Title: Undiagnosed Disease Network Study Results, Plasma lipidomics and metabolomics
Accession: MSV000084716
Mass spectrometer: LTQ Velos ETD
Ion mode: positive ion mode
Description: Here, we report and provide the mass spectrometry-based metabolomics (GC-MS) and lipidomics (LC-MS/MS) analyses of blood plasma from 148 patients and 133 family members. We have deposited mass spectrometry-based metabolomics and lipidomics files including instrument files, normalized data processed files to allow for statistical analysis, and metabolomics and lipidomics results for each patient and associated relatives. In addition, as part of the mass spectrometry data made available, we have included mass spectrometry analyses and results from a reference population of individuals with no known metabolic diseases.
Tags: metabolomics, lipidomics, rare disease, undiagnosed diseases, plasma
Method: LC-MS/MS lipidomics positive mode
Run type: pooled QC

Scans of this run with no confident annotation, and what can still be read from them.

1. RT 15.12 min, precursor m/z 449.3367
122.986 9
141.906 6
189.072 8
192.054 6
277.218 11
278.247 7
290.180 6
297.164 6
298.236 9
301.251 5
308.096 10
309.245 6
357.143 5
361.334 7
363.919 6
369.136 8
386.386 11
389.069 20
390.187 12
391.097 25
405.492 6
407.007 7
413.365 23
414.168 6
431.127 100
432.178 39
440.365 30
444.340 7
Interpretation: Tentative composition C26H45N2O4+. This scan alone may not settle the call. Much of the strong signal is not assigned to this ion.

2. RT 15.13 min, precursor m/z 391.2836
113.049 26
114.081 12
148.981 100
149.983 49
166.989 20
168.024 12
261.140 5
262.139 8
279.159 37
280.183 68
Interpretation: Tentative composition C24H39O4+. This scan alone may not settle the call. Much of the strong signal is not assigned to this ion.

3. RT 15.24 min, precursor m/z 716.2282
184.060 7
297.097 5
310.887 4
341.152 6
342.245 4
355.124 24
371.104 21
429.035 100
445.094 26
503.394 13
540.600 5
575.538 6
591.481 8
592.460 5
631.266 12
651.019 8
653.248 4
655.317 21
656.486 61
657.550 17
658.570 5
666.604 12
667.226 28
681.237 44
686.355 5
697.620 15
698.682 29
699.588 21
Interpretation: Likely siloxane background ion. This scan alone may not settle the call. Confidence 0.93.

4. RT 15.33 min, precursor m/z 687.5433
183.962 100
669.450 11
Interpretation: The ion is C38H76N2O6P+. This scan alone may not settle the call. Much of the strong signal is not assigned to this ion.

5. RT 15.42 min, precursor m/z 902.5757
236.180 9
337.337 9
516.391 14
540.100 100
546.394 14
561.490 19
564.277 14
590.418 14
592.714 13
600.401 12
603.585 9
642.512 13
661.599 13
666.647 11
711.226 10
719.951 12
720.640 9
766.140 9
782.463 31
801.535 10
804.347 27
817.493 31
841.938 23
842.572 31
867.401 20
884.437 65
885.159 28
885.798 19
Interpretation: Tentative composition C47H85NO13P+. This ion alone may not settle the call. Much of the strong signal is not assigned to this ion.

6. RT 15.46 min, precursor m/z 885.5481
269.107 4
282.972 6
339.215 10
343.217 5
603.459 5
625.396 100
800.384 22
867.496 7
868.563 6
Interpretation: C47H82O13P+; most likely C47H81O13P as [M+H]+. No structure assigned. Likely class: Glycerophospholipids. This scan alone may not settle the call. Confidence 0.89.
Annotated peaks: m/z 625.396 C34H57O10+

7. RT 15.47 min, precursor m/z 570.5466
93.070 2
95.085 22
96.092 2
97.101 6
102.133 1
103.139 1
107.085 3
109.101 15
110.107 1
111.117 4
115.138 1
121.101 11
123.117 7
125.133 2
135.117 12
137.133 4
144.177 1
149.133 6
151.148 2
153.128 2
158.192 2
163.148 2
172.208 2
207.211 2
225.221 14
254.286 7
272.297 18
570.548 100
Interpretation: Low-mass fragments fit 163.148 C12H19+, 153.128 C10H17O+, 151.148 C11H19+, 149.133 C11H17+, 137.133 C10H17+, 135.117 C10H15+, 125.133 C9H17+, 123.117 C9H15+, 121.101 C9H13+, 111.117 C8H15+, 109.101 C8H13+, 107.085 C8H11+, 97.101 C7H13+, 95.085 C7H11+, 93.070 C7H9+. Formula: undetermined. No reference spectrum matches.

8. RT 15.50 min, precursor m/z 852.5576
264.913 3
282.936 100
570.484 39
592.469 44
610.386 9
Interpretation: Tentative composition C43H83NO13P+. Likely class: Glycerophospholipids. This ion alone may not settle the call. Confidence 0.86.
Annotated peaks: m/z 592.469 C32H67NO6P+
